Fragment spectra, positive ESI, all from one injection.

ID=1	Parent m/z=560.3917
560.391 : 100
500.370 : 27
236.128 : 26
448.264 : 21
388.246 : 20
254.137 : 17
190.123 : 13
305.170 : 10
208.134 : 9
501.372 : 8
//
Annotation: Losses from the precursor: C2H4O2 to 500.370. RT = 10.3 min

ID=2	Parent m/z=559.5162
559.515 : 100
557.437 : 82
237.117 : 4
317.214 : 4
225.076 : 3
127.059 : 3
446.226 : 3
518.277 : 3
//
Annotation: Ion formula C34H68N2NaO2+; adduct and structure open. This ion alone may not settle the call. RT = 11.3 min

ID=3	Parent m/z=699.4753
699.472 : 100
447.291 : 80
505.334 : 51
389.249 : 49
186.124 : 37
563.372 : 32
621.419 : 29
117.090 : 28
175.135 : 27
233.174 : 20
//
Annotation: Low-mass fragments fit 117.090 C6H13O2+. RT = 10.9 min

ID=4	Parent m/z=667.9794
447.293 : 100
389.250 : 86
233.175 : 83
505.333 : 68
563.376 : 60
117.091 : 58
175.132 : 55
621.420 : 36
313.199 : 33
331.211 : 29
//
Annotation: Low-mass fragments fit 117.091 C6H13O2+. RT = 10.5 min

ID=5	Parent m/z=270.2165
225.159 : 100 = C12H21N2O2+ (loss of C2H7N)
168.102 : 46 = C9H14NO2+
226.145 : 22
207.147 : 22
169.082 : 16
122.098 : 14
140.107 : 13 = C8H14NO+
167.117 : 12 = C9H15N2O+
124.075 : 11 = C7H10NO+
224.127 : 11
//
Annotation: Likely formula C14H27N3O2 ([M+H]+, ion C14H28N3O2+). A better scan would help confirm this. RT = 10.6 min

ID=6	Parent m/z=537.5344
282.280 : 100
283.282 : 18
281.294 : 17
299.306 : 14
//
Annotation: Tentative composition C34H69N2O2+. A better scan would help confirm this. RT = 10.4 min

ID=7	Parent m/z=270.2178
225.160 : 100 = C12H21N2O2+ (loss of C2H7N)
168.102 : 50 = C9H14NO2+
226.151 : 34
207.150 : 26
224.127 : 24
167.117 : 16 = C9H15N2O+
169.083 : 16
189.117 : 12
140.107 : 10 = C8H14NO+
212.132 : 8
//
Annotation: Likely formula C14H27N3O2 ([M+H]+, ion C14H28N3O2+). A better scan would help confirm this. RT = 10.9 min

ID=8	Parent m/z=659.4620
659.461 : 100 = precursor
417.272 : 25
353.209 : 24
599.440 : 23 = C36H59N2O5+ (loss of H5NaO2)
269.145 : 20 = C11H22N2NaO4+
547.326 : 16
381.277 : 11
577.444 : 10 = C35H61O6+ (loss of CH3N2NaO)
333.140 : 9 = C15H22N2NaO5+
463.277 : 9
//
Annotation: Tentative composition C36H64N2NaO7+. This spectrum alone may not be enough to confirm it. RT = 10.4 min

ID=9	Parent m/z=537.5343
282.278 : 100 = C18H36NO+
283.283 : 21
299.305 : 17 = C18H39N2O+
281.296 : 12
300.305 : 4
//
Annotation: Tentatively N-[2-(hexadecanoylamino)ethyl]hexadecanamide, CCCCCCCCCCCCCCCC(=O)NCCNC(=O)CCCCCCCCCCCCCCC or a related isomer (C34H68N2O2, [M+H]+). Likely class: Fatty Acyls. RT = 10.9 min.
Possible structures for C34H68N2O2 [M+H]+ (probability): N-[2-(hexadecanoylamino)ethyl]hexadecanamide, CCCCCCCCCCCCCCCC(=O)NCCNC(=O)CCCCCCCCCCCCCCC 0.68 | other 0.32

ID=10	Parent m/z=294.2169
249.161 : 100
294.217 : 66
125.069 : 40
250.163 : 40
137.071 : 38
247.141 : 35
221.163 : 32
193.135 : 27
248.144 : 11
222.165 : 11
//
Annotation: Tentative composition C16H28N3O2+. A better scan would help confirm this. RT = 10.8 min

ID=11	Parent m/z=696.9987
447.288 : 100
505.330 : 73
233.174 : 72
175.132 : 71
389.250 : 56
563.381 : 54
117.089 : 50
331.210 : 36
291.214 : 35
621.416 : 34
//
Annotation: Not annotated. RT = 10.8 min

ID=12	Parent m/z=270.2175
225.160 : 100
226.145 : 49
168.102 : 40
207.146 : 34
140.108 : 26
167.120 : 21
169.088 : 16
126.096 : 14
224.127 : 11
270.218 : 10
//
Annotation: Tentative composition C14H28N3O2+. A better scan would help confirm this. RT = 11.9 min

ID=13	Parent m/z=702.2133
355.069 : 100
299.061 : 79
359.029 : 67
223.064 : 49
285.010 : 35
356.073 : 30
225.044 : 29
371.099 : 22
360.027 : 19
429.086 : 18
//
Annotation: Reads as siloxane background ion. RT = 10.6 min

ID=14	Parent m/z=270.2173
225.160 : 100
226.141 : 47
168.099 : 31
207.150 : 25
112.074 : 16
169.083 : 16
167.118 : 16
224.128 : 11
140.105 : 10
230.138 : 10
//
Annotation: Tentative composition C14H28N3O2+. A better scan would help confirm this. RT = 11.4 min

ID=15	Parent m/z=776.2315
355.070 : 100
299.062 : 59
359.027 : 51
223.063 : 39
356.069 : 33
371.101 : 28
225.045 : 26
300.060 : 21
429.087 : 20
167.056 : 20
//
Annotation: Reads as siloxane background ion. RT = 11.1 min

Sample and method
Organism: Cutibacterium acnes
Instrument: maXis
Treatment: monoculture
Extract: methanol-water (4:1)
Medium: BHI broth, anaerobic
Strain: KPA171202
Time: day 8
Material: culture supernatant
Project: C.acnes and S.aureus BHI coculture
Repository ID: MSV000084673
